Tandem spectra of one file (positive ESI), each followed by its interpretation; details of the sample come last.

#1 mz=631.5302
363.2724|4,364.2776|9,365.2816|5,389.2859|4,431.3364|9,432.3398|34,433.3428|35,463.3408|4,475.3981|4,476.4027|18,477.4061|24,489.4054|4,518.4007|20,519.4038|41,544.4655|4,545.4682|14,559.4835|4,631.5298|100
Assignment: Likely inorganic or metal-containing ion. This scan alone may not settle the call. Confidence 0.53. It comes off at 35.2 min.

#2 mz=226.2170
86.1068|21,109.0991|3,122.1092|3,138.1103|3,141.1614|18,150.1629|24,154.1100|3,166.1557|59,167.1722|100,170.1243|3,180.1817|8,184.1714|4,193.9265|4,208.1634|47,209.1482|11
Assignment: Ion formula probably C14H28NO+. This scan alone may not settle the call. Some main peaks are unassigned, so the spectrum may be mixed. It comes off at 35.6 min.

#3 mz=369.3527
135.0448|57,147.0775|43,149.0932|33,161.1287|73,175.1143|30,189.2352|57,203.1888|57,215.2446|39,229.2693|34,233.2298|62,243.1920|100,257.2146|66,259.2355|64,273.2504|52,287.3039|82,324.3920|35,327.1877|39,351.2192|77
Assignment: Ion formula C27H45+; adduct and structure open. This scan alone may not settle the call. Some main peaks are unassigned, so the spectrum may be mixed. It comes off at 34.8 min.

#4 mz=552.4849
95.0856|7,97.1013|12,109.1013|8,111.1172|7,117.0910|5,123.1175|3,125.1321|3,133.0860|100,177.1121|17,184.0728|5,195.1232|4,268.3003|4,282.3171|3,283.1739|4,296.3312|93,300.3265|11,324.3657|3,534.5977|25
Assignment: Ion formula probably C30H66NO7+. This spectrum alone may not be enough to confirm it. Confidence 0.51. It comes off at 35.8 min.
Annotated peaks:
95.0856 C7H11+
97.1013 C7H13+
109.1013 C8H13+
111.1172 C8H15+
117.0910 C6H13O2+
296.3312 C20H42N+
300.3265 C19H42NO+

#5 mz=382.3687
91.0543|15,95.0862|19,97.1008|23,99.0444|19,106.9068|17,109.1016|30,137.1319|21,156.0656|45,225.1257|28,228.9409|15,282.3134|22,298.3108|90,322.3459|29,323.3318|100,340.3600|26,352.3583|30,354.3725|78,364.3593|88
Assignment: Ion formula probably C24H48NO2+. This scan alone may not settle the call. Confidence 0.79. It comes off at 36.5 min.
Annotated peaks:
91.0543 C7H7+
95.0862 C7H11+
97.1008 C7H13+
99.0444 C5H7O2+
109.1016 C8H13+
137.1319 C10H17+
298.3108 C19H40NO+ loss of C5H8O
322.3459 C22H44N+ loss of C2H4O2
323.3318 C22H43O+ loss of C2H5NO
340.3600 C22H46NO+ loss of C2H2O
352.3583 C23H46NO+ loss of CH2O
354.3725 C23H48NO+ loss of CO
364.3593 C24H46NO+ loss of H2O

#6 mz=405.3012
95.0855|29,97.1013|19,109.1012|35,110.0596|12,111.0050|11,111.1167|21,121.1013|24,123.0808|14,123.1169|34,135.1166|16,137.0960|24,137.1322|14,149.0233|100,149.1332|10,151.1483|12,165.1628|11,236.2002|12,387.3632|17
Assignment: Ion formula probably C25H41O4+. Confidence 0.89. It comes off at 34.5 min.
Annotated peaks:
95.0855 C7H11+
97.1013 C7H13+
109.1012 C8H13+
111.1167 C8H15+
121.1013 C9H13+
123.0808 C8H11O+
123.1169 C9H15+
135.1166 C10H15+
137.0960 C9H13O+
137.1322 C10H17+
149.0233 C8H5O3+
149.1332 C11H17+
151.1483 C11H19+

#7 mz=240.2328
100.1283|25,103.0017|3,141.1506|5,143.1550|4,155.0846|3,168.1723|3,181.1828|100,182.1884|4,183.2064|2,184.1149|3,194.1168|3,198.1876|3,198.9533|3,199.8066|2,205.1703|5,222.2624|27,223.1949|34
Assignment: Ion formula probably C15H30NO+. Confidence 0.82. It comes off at 36.5 min.

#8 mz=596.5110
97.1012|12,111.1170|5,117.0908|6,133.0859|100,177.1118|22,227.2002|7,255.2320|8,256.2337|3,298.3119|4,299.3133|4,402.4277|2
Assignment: [M+NH4]+ of C32H66O8; a weak lead is CCCCCCCCCCCCCCCCCCOCCOCCOCCOCCOCCOCCOCCO or something close to it. Class: Organooxygen compounds. Confidence 0.65. It comes off at 34.9 min.
Chance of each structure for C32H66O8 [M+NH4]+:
CCCCCCCCCCCCCCCCCCOCCOCCOCCOCCOCCOCCOCCO (65%)
other (35%)
Annotated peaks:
97.1012 C7H13+
111.1170 C8H15+
117.0908 C6H13O2+
227.2002 C14H27O2+
255.2320 C16H31O2+

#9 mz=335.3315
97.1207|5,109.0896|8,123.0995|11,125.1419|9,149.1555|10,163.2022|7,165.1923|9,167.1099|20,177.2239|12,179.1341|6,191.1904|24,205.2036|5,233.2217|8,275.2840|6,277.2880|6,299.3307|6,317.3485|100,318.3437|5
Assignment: Ion formula C23H43O+; adduct and structure open. This scan alone may not settle the call. Some main peaks are unassigned, so the spectrum may be mixed. It comes off at 36.5 min.

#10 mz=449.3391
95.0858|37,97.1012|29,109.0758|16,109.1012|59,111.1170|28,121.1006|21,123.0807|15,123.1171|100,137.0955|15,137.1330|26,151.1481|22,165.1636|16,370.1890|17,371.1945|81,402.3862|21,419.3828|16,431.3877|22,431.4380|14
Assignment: Small ions: 165.1636 C12H21+, 151.1481 C11H19+, 137.1330 C10H17+, 123.1171 C9H15+, 121.1006 C9H13+, 111.1170 C8H15+, 109.1012 C8H13+, 109.0758 C6H9N2+, 97.1012 C7H13+, 95.0858 C7H11+. It comes off at 36.0 min.

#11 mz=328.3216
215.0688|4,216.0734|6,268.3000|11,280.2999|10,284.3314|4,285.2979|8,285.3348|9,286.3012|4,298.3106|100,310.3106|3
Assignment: Likely formula C20H41NO2 ([M+H]+, ion C20H42NO2+). Confidence 0.86. It comes off at 35.4 min.
Chance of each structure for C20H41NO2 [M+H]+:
NAE 18:0, CCCCCCCCCCCCCCCCCC(=O)NCCO (37%)
N,N-Dimethylsphingosine, CCCCCCCCCCCCCC=CC(O)C(CO)N(C)C (3%)
other (60%)
Annotated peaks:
268.3000 C18H38N+ loss of C2H4O2
280.2999 C19H38N+ loss of CH4O2
298.3106 C19H40NO+ loss of CH2O

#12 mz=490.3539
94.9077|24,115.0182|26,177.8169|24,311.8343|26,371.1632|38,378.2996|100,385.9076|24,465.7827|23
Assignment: Ion formula probably C29H48NO5+. It comes off at 34.3 min.

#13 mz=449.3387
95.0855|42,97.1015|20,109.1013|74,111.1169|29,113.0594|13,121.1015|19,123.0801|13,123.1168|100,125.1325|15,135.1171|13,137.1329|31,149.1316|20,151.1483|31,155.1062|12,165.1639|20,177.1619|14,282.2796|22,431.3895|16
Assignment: Tentative formulas, best first: C26H45N2O4+ (score 0.62, explains 87%). If right, neutral C26H44N2O4, [M+H]+. Under C26H45N2O4+: assigned ions: 282.2796 C18H36NO+, 165.1639 C12H21+, 155.1062 C9H15O2+, 151.1483 C11H19+, 137.1329 C10H17+, 135.1171 C10H15+, 125.1325 C9H17+, 123.1168 C9H15+, 123.0801 C8H11O+, 121.1015 C9H13+, 113.0594 C6H9O2+, 111.1169 C8H15+, 109.1013 C8H13+, 97.1015 C7H13+, 95.0855 C7H11+. It comes off at 35.1 min.

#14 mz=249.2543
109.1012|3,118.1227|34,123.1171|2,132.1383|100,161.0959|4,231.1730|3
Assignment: Small ions: 132.1383 C7H18NO+, 118.1227 C6H16NO+. It comes off at 34.0 min.

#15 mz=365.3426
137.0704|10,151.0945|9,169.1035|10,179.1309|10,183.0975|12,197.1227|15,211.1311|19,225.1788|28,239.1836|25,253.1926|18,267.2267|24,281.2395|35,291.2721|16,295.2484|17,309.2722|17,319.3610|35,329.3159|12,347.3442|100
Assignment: Ion formula C24H45O2+; adduct and structure open. This scan alone may not settle the call. Some main peaks are unassigned, so the spectrum may be mixed. It comes off at 36.7 min.

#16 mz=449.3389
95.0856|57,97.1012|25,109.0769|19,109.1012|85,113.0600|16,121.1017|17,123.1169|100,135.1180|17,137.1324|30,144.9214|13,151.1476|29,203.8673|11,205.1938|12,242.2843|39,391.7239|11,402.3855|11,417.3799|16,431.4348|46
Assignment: Ion formula probably C26H45N2O4+. Confidence 0.59. It comes off at 37.3 min.
Annotated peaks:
95.0856 C7H11+
97.1012 C7H13+
109.0769 C6H9N2+
109.1012 C8H13+
113.0600 C6H9O2+
121.1017 C9H13+
123.1169 C9H15+
135.1180 C10H15+
137.1324 C10H17+
151.1476 C11H19+
242.2843 C16H36N+

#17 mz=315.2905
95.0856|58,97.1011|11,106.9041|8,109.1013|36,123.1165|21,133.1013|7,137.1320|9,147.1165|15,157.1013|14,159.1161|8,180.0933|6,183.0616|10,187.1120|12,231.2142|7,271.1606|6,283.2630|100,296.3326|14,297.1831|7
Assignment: Likely formula C19H38O3 ([M+H]+, ion C19H39O3+). Confidence 0.90. It comes off at 34.1 min.
Chance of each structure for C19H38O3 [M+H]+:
2-methoxyethyl hexadecanoate, CCCCCCCCCCCCCCCC(=O)OCCOC (21%)
other (79%)
Annotated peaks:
95.0856 C7H11+
97.1011 C7H13+
109.1013 C8H13+
123.1165 C9H15+
133.1013 C10H13+
137.1320 C10H17+
147.1165 C11H15+
283.2630 C18H35O2+ loss of CH4O

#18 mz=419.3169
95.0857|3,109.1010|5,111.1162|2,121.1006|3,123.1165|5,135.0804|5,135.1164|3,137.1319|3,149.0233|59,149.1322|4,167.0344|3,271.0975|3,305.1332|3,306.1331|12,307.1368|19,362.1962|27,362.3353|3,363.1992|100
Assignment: Likely formula C26H42O4 ([M+H]+, ion C26H43O4+). Some main peaks are unassigned, so the spectrum may be mixed. It comes off at 37.1 min.

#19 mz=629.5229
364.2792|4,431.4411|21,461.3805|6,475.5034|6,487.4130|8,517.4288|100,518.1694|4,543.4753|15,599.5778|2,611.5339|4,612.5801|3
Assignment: Likely inorganic or metal-containing ion. This scan alone may not settle the call. Confidence 0.69. It comes off at 34.3 min.

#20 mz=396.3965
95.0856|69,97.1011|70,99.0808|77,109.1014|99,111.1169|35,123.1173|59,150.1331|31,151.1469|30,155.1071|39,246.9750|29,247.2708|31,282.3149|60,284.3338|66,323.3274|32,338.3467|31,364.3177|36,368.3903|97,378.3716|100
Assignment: Small ions: 155.1071 C9H15O2+, 123.1173 C9H15+, 111.1169 C8H15+, 109.1014 C8H13+, 99.0808 C6H11O+, 97.1011 C7H13+, 95.0856 C7H11+. It comes off at 37.5 min.

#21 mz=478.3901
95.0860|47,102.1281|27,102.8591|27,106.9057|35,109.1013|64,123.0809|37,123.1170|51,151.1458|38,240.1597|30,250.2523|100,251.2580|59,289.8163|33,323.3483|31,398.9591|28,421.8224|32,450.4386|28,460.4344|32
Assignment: Ion formula probably C29H52NO4+. Confidence 0.80. It comes off at 34.2 min.
Annotated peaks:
95.0860 C7H11+
102.1281 C6H16N+
109.1013 C8H13+
123.0809 C8H11O+
123.1170 C9H15+
240.1597 C13H22NO3+
250.2523 C17H32N+

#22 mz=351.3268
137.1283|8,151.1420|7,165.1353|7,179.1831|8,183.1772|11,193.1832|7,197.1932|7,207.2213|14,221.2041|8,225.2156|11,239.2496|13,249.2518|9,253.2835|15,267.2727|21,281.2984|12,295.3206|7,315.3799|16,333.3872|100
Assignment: Ion formula C23H43O2+; adduct and structure open. This scan alone may not settle the call. Some main peaks are unassigned, so the spectrum may be mixed. It comes off at 34.4 min.

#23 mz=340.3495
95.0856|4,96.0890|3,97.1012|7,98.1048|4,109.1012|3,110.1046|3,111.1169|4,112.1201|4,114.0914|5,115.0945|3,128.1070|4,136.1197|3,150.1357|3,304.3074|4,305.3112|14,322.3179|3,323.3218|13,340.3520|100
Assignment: Precursor loses NH3 to 323.3218, H2O + NH3 to 305.3112. Small ions: 111.1169 C8H15+, 109.1012 C8H13+, 97.1012 C7H13+, 95.0856 C7H11+. It comes off at 37.5 min.

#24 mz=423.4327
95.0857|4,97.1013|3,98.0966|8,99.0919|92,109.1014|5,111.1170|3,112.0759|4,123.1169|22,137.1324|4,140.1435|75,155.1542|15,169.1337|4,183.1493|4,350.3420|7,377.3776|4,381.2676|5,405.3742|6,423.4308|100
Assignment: Likely formula C27H54N2O ([M+H]+, ion C27H55N2O+). Confidence 0.82. It comes off at 34.9 min.
Chance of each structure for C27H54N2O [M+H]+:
N-(2,2,6,6-tetramethylpiperidin-4-yl)octadecanamide, CCCCCCCCCCCCCCCCCC(=O)NC1CC(C)(C)NC(C)(C)C1 (46%)
other (54%)
Annotated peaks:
95.0857 C7H11+
98.0966 C6H12N+
99.0919 C5H11N2+
109.1014 C8H13+
112.0759 C6H10NO+
123.1169 C9H15+
137.1324 C10H17+
140.1435 C9H18N+
155.1542 C9H19N2+
169.1337 C9H17N2O+
183.1493 C10H19N2O+
350.3420 C23H44NO+ loss of C4H11N
377.3776 C26H49O+ loss of CH6N2
423.4308 precursor

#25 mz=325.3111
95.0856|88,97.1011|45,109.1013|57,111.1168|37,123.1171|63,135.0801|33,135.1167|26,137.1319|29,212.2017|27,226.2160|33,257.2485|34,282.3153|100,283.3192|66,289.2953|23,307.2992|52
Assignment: Likely formula C21H40O2 ([M+H]+, ion C21H41O2+). Confidence 0.71. It comes off at 34.8 min.
Annotated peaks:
95.0856 C7H11+
97.1011 C7H13+
109.1013 C8H13+
111.1168 C8H15+
123.1171 C9H15+
135.1167 C10H15+
137.1319 C10H17+
257.2485 C16H33O2+ loss of C5H8
307.2992 C21H39O+ loss of H2O

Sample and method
Source: Homo sapiens
MS platform: LTQ Orbitrap Velos
Study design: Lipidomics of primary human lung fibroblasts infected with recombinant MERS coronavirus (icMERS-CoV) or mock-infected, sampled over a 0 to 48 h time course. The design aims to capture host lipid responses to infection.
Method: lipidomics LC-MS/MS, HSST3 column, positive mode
Time: 0 h
Material: primary lung fibroblasts
Treatment: icMERS-CoV infection
Data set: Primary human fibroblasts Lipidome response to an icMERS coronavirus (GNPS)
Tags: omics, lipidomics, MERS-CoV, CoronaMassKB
